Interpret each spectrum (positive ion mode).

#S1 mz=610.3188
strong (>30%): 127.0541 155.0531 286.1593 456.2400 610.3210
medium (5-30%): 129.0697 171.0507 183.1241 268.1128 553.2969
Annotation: Low-mass fragments fit 129.0697 C10H9+, 127.0541 C10H7+. Retention 90 s.

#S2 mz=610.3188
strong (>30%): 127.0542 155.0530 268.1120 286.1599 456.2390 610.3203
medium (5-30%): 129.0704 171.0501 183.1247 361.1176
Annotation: Low-mass fragments fit 129.0704 C10H9+, 127.0542 C10H7+. Retention 91 s.

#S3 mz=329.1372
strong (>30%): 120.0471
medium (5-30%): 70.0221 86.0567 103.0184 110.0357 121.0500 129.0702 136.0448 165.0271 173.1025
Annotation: Low-mass fragments fit 173.1025 C6H13N4O2+, 129.0702 C10H9+. Retention 92 s.

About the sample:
Sample origin: Paenibacillus
MS platform: impact HD
Medium: Nutrient Broth
Material: bacterial culture extract
Treatment: no additive
Time: 96 h
Dataset: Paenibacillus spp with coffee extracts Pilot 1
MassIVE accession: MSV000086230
